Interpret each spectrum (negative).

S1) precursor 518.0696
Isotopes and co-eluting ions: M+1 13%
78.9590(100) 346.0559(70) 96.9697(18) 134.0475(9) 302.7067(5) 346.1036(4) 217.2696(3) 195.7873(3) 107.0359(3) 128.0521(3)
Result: No confident match or formula. Retention 9.0 min. Collision energy 57.

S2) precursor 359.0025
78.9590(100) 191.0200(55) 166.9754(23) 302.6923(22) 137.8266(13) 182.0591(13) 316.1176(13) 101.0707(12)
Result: Tentative formulas, best first: C9H12O13P-, score 0.42. Retention 9.1 min. Collision energy 57.

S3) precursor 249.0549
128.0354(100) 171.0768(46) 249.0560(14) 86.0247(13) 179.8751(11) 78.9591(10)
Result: [M-H]- of C8H14N2O5S, probably gamma-Glutamylcysteine, NC(CCC(=O)NC(CS)C(=O)O)C(=O)O. Retention 9.1 min. Collision energy 57.
Peaks:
- 249.0560 = precursor
- 171.0768 = C7H11N2O3- (CH2O2S lost)
- 128.0354 = C5H6NO3-
- 86.0247 = C3H4NO2-
Ranked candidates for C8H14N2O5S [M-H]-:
- 89% gamma-Glutamylcysteine, NC(CCC(=O)NC(CS)C(=O)O)C(=O)O
- 11% not listed

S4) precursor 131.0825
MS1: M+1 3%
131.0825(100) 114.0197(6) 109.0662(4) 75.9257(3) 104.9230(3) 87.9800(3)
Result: Tentative composition C5H11N2O2-. Retention 8.8 min. Collision energy 57.

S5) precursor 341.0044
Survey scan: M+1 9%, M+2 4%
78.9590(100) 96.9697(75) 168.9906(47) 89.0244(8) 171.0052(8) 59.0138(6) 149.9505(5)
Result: Ion C6H15O12P2-, likely [M-H]- of C6H16O12P2; structure open. Retention 9.0 min. Collision energy 57.
Peaks:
- 168.9906 = C3H6O6P-
- 96.9697 = H2O4P-
- 89.0244 = C3H5O3-
- 78.9590 = O3P-
- 59.0138 = C2H3O2-
Ranked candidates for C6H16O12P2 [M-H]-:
- 14% 1,6-di-o-phosphono-mannitol, O=P(O)(O)OCC(O)C(O)C(O)C(O)COP(=O)(O)O
- 7% O=P(O)(O)OCC(O)C(O)C(O)C(O)C(O)P(=O)(O)O (in silico)
- 3% O=P(O)(O)OCC(O)C(O)C(O)(CO)COP(=O)(O)O (in silico)
- 76% not listed

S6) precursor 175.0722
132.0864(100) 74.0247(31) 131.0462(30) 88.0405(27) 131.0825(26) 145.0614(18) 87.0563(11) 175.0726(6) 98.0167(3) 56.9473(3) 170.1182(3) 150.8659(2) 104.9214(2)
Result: Ion C6H11N2O4-, likely [M-H]- of C6H12N2O4; structure open. Class: Carboxylic acids and derivatives. The spectrum may be mixed. Retention 8.8 min. Collision energy 57.
Peaks:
- 175.0726 = precursor
- 145.0614 = C5H9N2O3- (CH2O lost)
- 131.0825 = C5H11N2O2- (CO2 lost)
- 131.0462 = C4H7N2O3- (C2H4O lost)
- 88.0405 = C3H6NO2- (C3H5NO2 lost)
- 87.0563 = C3H7N2O- (C3H4O3 lost)
- 74.0247 = C2H4NO2-

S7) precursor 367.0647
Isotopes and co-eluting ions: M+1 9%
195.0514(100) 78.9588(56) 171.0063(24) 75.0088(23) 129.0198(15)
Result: Tentative composition C9H20O13P-. Another ion of the same compound would help confirm this. Retention 9.0 min. Collision energy 57.
Peaks:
- 195.0514 = C6H11O7-
- 171.0063 = C3H8O6P-
- 129.0198 = C5H5O4-
- 78.9588 = O3P-
- 75.0088 = C2H3O3-

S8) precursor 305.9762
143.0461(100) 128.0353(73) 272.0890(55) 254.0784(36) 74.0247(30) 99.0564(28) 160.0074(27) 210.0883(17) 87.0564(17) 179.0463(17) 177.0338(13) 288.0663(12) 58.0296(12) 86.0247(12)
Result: Unassigned. The spectrum may be mixed. Retention 9.0 min. Collision energy 57.

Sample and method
Species: Homo sapiens; Rickettsia parkeri
MS platform: Thermo Q Exactive HF hybrid Orbitrap
Material: A549 cells
Strain: A549
Time: 4 days
Treatment: Rickettsia parkeri infection
Sample: genotype: Rickettsia parkeri & human
Project: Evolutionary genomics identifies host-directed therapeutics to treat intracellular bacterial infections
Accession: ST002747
